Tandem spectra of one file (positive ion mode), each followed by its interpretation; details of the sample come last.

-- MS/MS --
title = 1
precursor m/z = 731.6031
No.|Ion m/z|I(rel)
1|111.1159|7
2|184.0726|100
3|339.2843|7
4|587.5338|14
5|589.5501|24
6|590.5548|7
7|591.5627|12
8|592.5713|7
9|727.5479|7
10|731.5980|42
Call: Best ion formula, uncertain: C41H84N2O6P+. Confidence 0.69. Retention time: 791 s.
Annotated peaks: 111.1159 C8H15+; 184.0726 C5H15NO4P+; 731.5980 precursor

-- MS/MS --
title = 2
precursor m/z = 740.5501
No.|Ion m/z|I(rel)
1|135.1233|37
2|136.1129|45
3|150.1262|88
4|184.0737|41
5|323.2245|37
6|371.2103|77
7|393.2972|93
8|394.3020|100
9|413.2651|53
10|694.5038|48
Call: Tentatively the lipid PE O-35:1 (C40H80NO7P, [M+Na]+). Another ion of the same compound would help confirm this. Confidence 0.52. Retention time: 795 s.
Annotated peaks: 136.1129 C9H14N+; 413.2651 C19H42O7P+

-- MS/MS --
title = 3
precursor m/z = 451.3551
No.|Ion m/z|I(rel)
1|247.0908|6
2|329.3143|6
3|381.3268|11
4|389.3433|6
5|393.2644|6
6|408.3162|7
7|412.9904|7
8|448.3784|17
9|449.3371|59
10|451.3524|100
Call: Ranked ion formulas (unconfirmed): C26H47N2O4+ (58% of fragment height). Retention time: 816 s.

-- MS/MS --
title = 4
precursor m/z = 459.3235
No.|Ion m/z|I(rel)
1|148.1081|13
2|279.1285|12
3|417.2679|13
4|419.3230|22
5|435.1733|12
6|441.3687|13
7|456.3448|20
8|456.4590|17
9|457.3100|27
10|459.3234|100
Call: No confident match or formula. Retention time: 817 s.

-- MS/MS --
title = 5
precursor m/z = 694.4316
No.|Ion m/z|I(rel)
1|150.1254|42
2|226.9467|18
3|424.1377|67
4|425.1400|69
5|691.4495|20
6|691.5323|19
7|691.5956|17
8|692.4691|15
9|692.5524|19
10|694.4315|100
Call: Not annotated. Retention time: 826 s.

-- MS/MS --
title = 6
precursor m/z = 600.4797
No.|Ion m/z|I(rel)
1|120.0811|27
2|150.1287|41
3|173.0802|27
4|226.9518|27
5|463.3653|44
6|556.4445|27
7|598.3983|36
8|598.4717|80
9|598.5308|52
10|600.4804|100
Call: Small ions: 150.1287 C10H16N+. Retention time: 836 s.

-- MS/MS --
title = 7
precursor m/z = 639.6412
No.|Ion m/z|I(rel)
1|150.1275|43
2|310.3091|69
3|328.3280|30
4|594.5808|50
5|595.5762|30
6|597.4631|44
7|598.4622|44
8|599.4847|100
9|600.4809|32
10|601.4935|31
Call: Mass differences fit C2H7N to 594.5808. Retention time: 837 s.

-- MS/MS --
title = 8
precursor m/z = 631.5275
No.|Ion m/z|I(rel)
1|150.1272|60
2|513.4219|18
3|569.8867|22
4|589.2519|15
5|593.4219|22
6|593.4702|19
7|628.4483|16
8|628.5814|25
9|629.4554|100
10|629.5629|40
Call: No annotation. Retention time: 843 s.

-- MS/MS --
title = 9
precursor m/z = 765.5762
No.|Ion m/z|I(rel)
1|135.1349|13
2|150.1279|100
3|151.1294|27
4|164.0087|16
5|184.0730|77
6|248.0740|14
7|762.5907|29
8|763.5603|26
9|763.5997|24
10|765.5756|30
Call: Tentatively the lipid PS O-34:1 (C40H78NO9P, [M+NH4]+). Confidence 0.57. Retention time: 868 s.
Annotated peaks: 150.1279 C10H16N+; 164.0087 C4H7NO4P+; 184.0730 C5H15NO4P+; 765.5756 precursor

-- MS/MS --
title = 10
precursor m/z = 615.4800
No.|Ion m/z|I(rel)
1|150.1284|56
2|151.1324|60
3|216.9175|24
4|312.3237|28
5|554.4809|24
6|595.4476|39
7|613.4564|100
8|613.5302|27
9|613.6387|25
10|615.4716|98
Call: Small ions: 150.1284 C10H16N+. Retention time: 869 s.

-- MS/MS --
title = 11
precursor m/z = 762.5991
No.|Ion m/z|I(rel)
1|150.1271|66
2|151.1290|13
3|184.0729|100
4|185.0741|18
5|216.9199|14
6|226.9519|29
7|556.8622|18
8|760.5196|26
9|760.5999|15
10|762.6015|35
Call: Tentatively the lipid PC 34:0 (C42H84NO8P, [M+H]+). Retention time: 871 s.

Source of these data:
Source given for the study: mixed oral bacterial isolates
Mass spectrometer: maXis
Material: biofilm extract
Title: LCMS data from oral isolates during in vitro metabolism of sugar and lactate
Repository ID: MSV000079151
